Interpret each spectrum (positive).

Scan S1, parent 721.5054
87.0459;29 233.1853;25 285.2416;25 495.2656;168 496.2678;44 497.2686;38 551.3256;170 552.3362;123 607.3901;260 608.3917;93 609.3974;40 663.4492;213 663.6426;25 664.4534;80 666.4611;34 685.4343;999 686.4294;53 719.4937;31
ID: Ion formula probably C44H70N2O4P+. This ion alone may not settle the call. Much of the strong signal is not assigned to this ion. tR 12.9 min.

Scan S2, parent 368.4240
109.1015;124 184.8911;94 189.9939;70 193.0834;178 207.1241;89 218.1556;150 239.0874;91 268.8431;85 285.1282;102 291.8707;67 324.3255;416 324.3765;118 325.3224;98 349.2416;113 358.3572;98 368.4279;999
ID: Ion formula probably C25H54N+. A better scan would help confirm this. tR 11.6 min.

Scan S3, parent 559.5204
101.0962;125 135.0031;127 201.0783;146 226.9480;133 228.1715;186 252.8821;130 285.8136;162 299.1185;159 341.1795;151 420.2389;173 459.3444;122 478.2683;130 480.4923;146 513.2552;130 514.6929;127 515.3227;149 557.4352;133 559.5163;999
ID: Ion formula probably C34H68N2NaO2+. This ion alone may not settle the call. tR 11.0 min.

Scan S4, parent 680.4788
264.2692;130(C18H34N+) 376.1958;93 439.2066;229(C26H32O4P+) 495.2661;999(C30H40O4P+) 496.2685;269 538.3867;100 551.3290;999(C34H48O4P+) 552.3271;567(C33H47NO4P+) 553.3347;184 607.3902;733(C38H56O4P+) 608.3934;596 609.3858;127 663.4541;532(C42H64O4P+) 664.4602;323 665.4597;86 668.2719;81 677.4097;159 677.5432;85
ID: Ion formula probably C42H67NO4P+. Likely class: Organic phosphoric acids and derivatives. tR 12.9 min.

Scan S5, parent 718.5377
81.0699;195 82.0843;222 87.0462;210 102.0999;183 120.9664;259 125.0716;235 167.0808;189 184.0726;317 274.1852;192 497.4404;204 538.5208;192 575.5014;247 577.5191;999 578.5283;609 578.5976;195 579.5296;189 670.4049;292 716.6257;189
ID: Ion formula C39H77NO8P+; adduct and structure open. tR 11.1 min.

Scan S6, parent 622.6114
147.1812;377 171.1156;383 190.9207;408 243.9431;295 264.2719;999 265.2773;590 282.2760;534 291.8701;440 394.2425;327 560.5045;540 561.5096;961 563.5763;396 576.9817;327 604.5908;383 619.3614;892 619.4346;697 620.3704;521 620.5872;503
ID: Ion formula probably C40H80NO3+. Much of the strong signal is not assigned to this ion. tR 12.5 min.

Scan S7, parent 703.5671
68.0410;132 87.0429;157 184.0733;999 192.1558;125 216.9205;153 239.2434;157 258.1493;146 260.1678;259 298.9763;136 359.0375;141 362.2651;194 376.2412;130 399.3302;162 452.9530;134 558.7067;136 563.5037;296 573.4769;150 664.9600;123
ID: By mass alone: 87.0429 C4H7O2+. Formula: undetermined. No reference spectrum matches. tR 11.7 min.

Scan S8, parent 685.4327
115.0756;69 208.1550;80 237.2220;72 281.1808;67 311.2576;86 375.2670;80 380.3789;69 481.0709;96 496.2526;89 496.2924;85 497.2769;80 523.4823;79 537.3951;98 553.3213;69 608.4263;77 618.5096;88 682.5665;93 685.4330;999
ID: Ion formula probably C42H63NaO4P+. This ion alone may not settle the call. tR 12.8 min.

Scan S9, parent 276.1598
91.0518;120 108.0203;159 128.0599;126 130.0625;240 132.0457;140(C8H6NO+) 146.0621;229 147.0681;140 155.8002;126 175.0628;999 176.0708;253(C10H10NO2+) 185.0452;194 187.0597;140 188.0739;240 189.0789;135 191.0859;192(C15H11+) 202.0861;506(C12H12NO2+) 274.1808;262 274.2717;120
ID: Likely formula C16H21NO3 ([M+H]+, ion C16H22NO3+). tR 11.3 min.

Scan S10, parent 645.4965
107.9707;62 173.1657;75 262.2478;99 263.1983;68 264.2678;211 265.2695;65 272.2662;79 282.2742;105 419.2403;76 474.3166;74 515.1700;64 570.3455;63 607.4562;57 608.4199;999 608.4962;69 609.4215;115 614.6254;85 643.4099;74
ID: Ion formula probably C35H70N2O6P+. Much of the strong signal is not assigned to this ion. tR 11.8 min.

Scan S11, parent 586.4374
203.0925;128 218.9191;163 232.9761;111 306.1158;129 311.2890;99 362.1821;177 403.2530;97 405.3073;97 418.2485;357(C26H32N3O2+) 419.2525;245 474.3129;999(C30H40N3O2+) 475.3151;505 530.3742;500(C34H48N3O2+) 531.3807;123 567.2821;112 583.3594;109 584.6099;146 586.4384;172(C38H56N3O2+ (precursor))
ID: Ion formula probably C38H56N3O2+. A better scan would help confirm this. tR 11.7 min.

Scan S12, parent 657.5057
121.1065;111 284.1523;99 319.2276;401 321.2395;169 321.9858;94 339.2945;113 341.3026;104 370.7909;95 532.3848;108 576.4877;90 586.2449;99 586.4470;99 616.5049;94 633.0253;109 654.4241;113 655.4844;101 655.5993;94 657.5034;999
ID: Ion formula probably C39H70NaO6+. A better scan would help confirm this. tR 11.8 min.

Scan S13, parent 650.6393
95.0822;101 146.8945;98 262.2477;139 264.2280;139 264.2675;999(C18H34N+) 265.2737;150 282.2782;413(C18H36NO+) 283.2834;192 305.2931;86 341.3073;104 396.9155;90 510.9914;93 527.2505;105 633.6415;96 647.3843;83 647.4434;112 648.2949;92 648.3902;111
ID: Tentatively the lipid Cer 42:1;O2 (C42H83NO3, [M+H]+). A better scan would help confirm this. tR 11.6 min.

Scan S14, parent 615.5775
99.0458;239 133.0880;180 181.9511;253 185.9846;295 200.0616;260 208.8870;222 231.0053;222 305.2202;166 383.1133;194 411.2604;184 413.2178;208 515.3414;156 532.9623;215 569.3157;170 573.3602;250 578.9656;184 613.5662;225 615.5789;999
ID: Ion formula probably C38H76N2NaO2+. This ion alone may not settle the call. Much of the strong signal is not assigned to this ion. tR 13.1 min.

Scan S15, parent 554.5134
93.0771;84 94.0693;95 111.0410;85 126.9662;101 138.1250;81 199.1659;82 252.2700;234(C17H34N+) 253.2636;134 254.2493;130(C16H32NO+) 264.2682;999(C18H34N+) 265.2731;456 265.3119;104 268.2990;84(C18H38N+) 282.2806;280(C18H36NO+) 551.3093;84 551.6261;123 552.4908;85 552.5609;82
ID: Probably Cer 34:1;O3, C34H67NO4, as [M+H]+. tR 11.8 min.

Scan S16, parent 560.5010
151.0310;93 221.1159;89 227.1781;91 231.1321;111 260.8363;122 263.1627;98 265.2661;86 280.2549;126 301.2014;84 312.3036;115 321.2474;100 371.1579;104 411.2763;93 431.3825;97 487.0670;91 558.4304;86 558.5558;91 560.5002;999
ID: Ion formula C34H67NNaO3+; adduct and structure open. This ion alone may not settle the call. tR 12.5 min.

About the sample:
Species named by the depositors: Homo sapiens
Instrument: maXis
Preparation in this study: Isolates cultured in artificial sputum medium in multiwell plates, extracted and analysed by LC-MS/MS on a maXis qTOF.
Material: culture
Medium: artificial sputum medium
Project: CF Strains ASM Media
Accession: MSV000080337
